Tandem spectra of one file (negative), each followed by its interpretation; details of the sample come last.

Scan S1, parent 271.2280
271.228 [100](precursor) 225.223 [14](C15H29O- (CH2O2 lost)) 59.014 [39](C2H3O2-)
What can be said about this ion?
The ion is C16H31O3-. Likely class: Fatty Acyls. Estimated probability 1.00.

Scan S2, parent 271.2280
271.228 [100](precursor) 225.222 [16](C15H29O- (CH2O2 lost)) 59.014 [38](C2H3O2-)
Annotation?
The ion is C16H31O3-. Likely class: Fatty Acyls. Estimated probability 1.00.

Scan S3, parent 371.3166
371.317 [100](precursor) 116.929 [8] 59.013 [30](C2H3O2-)
Which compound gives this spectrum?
The ion is C22H43O4-. Estimated probability 0.99.

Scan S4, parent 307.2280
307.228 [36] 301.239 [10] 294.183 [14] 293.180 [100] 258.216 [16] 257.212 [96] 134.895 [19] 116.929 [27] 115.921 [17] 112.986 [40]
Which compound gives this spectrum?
Best ion formula, uncertain: C19H31O3-. Some main peaks are unassigned, so the spectrum may be mixed.

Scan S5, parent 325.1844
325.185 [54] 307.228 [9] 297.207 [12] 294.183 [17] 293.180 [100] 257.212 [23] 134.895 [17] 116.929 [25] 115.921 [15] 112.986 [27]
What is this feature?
The ion is C18H29O3S-. This scan alone may not settle the call. Some main peaks are unassigned, so the spectrum may be mixed.

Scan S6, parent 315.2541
315.254 [100](precursor) 87.009 [8](C3H3O3-) 71.014 [17](C3H3O2-)
What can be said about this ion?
C18H35O4-; most likely C18H36O4 as [M-H]-. No structure assigned. Estimated probability 0.85.

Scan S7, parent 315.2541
315.255 [100](precursor) 87.009 [8](C3H3O3-) 71.014 [17](C3H3O2-)
What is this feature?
C18H35O4-; most likely C18H36O4 as [M-H]-. No structure assigned. Estimated probability 0.85.

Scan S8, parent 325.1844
325.185 [100](precursor) 183.012 [5](C8H7O3S-) 152.996 [1]
What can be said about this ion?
C18H29O3S-; most likely C18H30O3S as [M-H]-. No structure assigned. Likely class: Benzene and substituted derivatives. This scan alone may not settle the call. Estimated probability 0.91.
Ranked candidates for C18H30O3S [M-H]-: Dodecylbenzenesulfonic acid, CCCCCCCCCCCCc1ccc(S(=O)(=O)O)cc1 (0.37); 4-dodecan-3-ylbenzenesulfonic acid, CCCCCCCCCC(CC)c1ccc(S(=O)(=O)O)cc1 (0.10); 2-dodecylbenzenesulfonic acid, CCCCCCCCCCCCc1ccccc1S(=O)(=O)O (0.07); something else (0.46)

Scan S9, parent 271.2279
271.228 [100](precursor) 225.223 [28](C15H29O- (CH2O2 lost)) 59.013 [51](C2H3O2-)
What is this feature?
The ion is C16H31O3-. Likely class: Fatty Acyls. Estimated probability 1.00.

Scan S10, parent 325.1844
325.185 [100](precursor) 183.012 [5](C8H7O3S-) 152.996 [3]
What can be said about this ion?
C18H29O3S-; most likely C18H30O3S as [M-H]-. No structure assigned. This scan alone may not settle the call. Estimated probability 0.91.
Ranked candidates for C18H30O3S [M-H]-: Dodecylbenzenesulfonic acid, CCCCCCCCCCCCc1ccc(S(=O)(=O)O)cc1 (0.37); 4-dodecan-3-ylbenzenesulfonic acid, CCCCCCCCCC(CC)c1ccc(S(=O)(=O)O)cc1 (0.10); 2-dodecylbenzenesulfonic acid, CCCCCCCCCCCCc1ccccc1S(=O)(=O)O (0.07); something else (0.46)

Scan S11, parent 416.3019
416.302 [100](precursor) 384.254 [2] 340.286 [7](C20H38NO3- (C2H4O3 lost)) 340.229 [3] 299.259 [6](C18H35O3-) 253.254 [9](C17H33O-) 134.046 [2](C4H8NO4-)
What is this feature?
Best ion formula, uncertain: C22H42NO6-. Estimated probability 0.65.

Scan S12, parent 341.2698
341.270 [100](precursor) 323.260 [11](C20H35O3- (H2O lost)) 279.270 [31](C19H35O- (CH2O3 lost))
Identity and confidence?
C20H37O4-; most likely C20H38O4 as [M-H]-. No structure assigned. Likely class: Fatty Acyls. Estimated probability 0.99.
Ranked candidates for C20H38O4 [M-H]-: Eicosanedioic acid, O=C(O)CCCCCCCCCCCCCCCCCCC(=O)O (0.29); 2,6,10,14-tetramethylhexadecanedioic acid, CC(CCCC(C)CCCC(C)C(=O)O)CCCC(C)CC(=O)O (0.08); something else (0.63)

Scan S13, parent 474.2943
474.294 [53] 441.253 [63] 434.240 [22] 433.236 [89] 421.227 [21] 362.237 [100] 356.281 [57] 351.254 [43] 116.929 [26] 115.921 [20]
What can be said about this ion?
The ion is C28H41O6-. The selected precursor is its M+1 isotope peak.

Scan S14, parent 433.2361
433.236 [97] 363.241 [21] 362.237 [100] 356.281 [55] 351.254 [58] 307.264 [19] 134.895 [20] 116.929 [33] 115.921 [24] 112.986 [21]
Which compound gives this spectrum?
The ion is C21H38O7P-. This scan alone may not settle the call. Some main peaks are unassigned, so the spectrum may be mixed.

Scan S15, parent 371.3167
371.317 [100](precursor) 353.306 [4](C22H41O3- (H2O lost)) 59.014 [8](C2H3O2-)
What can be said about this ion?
The ion is C22H43O4-. Estimated probability 1.00.

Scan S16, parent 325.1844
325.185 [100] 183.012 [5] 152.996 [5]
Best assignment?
The ion is C18H29O3S-. This scan alone may not settle the call.

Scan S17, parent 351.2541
307.264 [100](C20H35O2- (CO2 lost)) 87.045 [38](C4H7O2-)
Identity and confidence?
C21H35O4-; most likely C21H36O4 as [M-H]-. No structure assigned. Estimated probability 0.98.

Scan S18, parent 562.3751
562.375 [100](precursor) 478.326 [10] 477.322 [31](C28H45O6- (C4H7NO lost)) 352.258 [20] 351.254 [85](C21H35O4-) 159.066 [9](C7H11O4-)
Which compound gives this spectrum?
C32H52NO7-; most likely C32H53NO7 as [M-H]-. No structure assigned. This scan alone may not settle the call. Estimated probability 0.91.

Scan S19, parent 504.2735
504.272 [85](precursor) 279.233 [100](C18H31O2-) 152.996 [8](C3H6O5P-)
Which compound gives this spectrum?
C24H43NO8P-; most likely C24H44NO8P as [M-H]-. No structure assigned. Estimated probability 0.99.
Ranked candidates for C24H44NO8P [M-H]-: CCCCCC=CCC=CCCCCCCCC(=O)OCC(O)COP(=O)(O)OCCNC=O (in silico) (0.18); CCCCC=CCC=CCCCCCCCC(=O)NCCOP(=O)(O)OCC(O)COC(C)=O (0.06); something else (0.76)

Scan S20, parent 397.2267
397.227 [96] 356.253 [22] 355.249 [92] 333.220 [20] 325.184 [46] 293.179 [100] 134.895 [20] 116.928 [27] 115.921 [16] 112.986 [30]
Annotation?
Reads as iron adduct ion (FeC18H37N4O2-). Estimated probability 0.55.

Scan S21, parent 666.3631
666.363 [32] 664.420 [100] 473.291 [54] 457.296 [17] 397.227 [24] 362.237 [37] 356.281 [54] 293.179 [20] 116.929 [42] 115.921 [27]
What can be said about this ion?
The ion is C31H57NO12P-. This scan alone may not settle the call.

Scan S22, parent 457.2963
457.298 [100](precursor) 439.287 [9](C28H39O4- (H2O lost)) 413.315 [8]
What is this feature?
Best ion formula, uncertain: C28H41O5-. Estimated probability 0.60.

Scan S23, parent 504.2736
504.274 [83](precursor) 279.233 [100](C18H31O2-) 152.996 [7](C3H6O5P-)
Which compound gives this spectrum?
C24H43NO8P-; most likely C24H44NO8P as [M-H]-. No structure assigned. Likely class: Glycerophospholipids. Estimated probability 0.99.
Ranked candidates for C24H44NO8P [M-H]-: CCCCCC=CCC=CCCCCCCCC(=O)OCC(O)COP(=O)(O)OCCNC=O (in silico) (0.18); CCCCC=CCC=CCCCCCCCC(=O)NCCOP(=O)(O)OCC(O)COC(C)=O (0.06); something else (0.76)

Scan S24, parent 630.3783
630.378 [100](precursor) 279.233 [45](C18H31O2-) 171.103 [82](C9H15O3-)
Annotation?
Best ion formula, uncertain: C32H57NO9P-.

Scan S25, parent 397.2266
397.227 [100](precursor) 122.976 [1](C2H3O4S-) 96.960 [17](HO4S-)
What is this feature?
[M-H]- of C18H38O7S; a weak lead is 2-[2-(2-dodecoxyethoxy)ethoxy]ethyl hydrogen sulfate, CCCCCCCCCCCCOCCOCCOCCOS(=O)(=O)O or something close to it. Likely class: Organic sulfuric acids and derivatives. Estimated probability 0.54.
Ranked candidates for C18H38O7S [M-H]-: 2-[2-(2-dodecoxyethoxy)ethoxy]ethyl hydrogen sulfate, CCCCCCCCCCCCOCCOCCOCCOS(=O)(=O)O (0.54); something else (0.46)

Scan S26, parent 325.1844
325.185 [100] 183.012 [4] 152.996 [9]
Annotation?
The ion is C18H29O3S-. This scan alone may not settle the call.

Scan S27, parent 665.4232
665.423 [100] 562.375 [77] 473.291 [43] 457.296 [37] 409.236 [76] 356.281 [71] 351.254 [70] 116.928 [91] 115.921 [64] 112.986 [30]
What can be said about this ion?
The ion is C33H63NO10P-. Likely class: Glycerophospholipids. The selected precursor is its M+1 isotope peak. Estimated probability 0.96.

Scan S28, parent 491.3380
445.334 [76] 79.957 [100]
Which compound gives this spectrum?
Best ion formula, uncertain: C29H47O6-.

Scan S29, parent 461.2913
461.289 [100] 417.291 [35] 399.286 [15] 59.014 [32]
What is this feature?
Best ion formula, uncertain: C27H41O6-. This scan alone may not settle the call.

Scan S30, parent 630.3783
630.378 [75](precursor) 368.148 [4](C14H27NO8P-) 279.233 [100](C18H31O2-) 171.103 [35](C9H15O3-)
What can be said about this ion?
Best ion formula, uncertain: C32H57NO9P-.

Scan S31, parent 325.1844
325.185 [100](precursor) 183.012 [4](C8H7O3S-) 152.996 [2]
Best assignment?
C18H29O3S-; most likely C18H30O3S as [M-H]-. No structure assigned. Likely class: Benzene and substituted derivatives. This scan alone may not settle the call. Estimated probability 0.91.
Ranked candidates for C18H30O3S [M-H]-: Dodecylbenzenesulfonic acid, CCCCCCCCCCCCc1ccc(S(=O)(=O)O)cc1 (0.37); 4-dodecan-3-ylbenzenesulfonic acid, CCCCCCCCCC(CC)c1ccc(S(=O)(=O)O)cc1 (0.10); 2-dodecylbenzenesulfonic acid, CCCCCCCCCCCCc1ccccc1S(=O)(=O)O (0.07); something else (0.46)

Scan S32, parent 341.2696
341.270 [100](precursor) 323.260 [8](C20H35O3- (H2O lost)) 279.269 [33](C19H35O- (CH2O3 lost))
Best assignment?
C20H37O4-; most likely C20H38O4 as [M-H]-. No structure assigned. Likely class: Fatty Acyls. Estimated probability 0.99.
Ranked candidates for C20H38O4 [M-H]-: Eicosanedioic acid, O=C(O)CCCCCCCCCCCCCCCCCCC(=O)O (0.29); 2,6,10,14-tetramethylhexadecanedioic acid, CC(CCCC(C)CCCC(C)C(=O)O)CCCC(C)CC(=O)O (0.08); something else (0.63)

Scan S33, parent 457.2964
457.297 [100](precursor) 439.286 [11](C28H39O4- (H2O lost)) 413.314 [8]
Annotation?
Best ion formula, uncertain: C28H41O5-. Estimated probability 0.60.

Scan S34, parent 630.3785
630.378 [100](precursor) 279.233 [51](C18H31O2-) 171.103 [97](C9H15O3-)
Which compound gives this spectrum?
Best ion formula, uncertain: C32H57NO9P-.
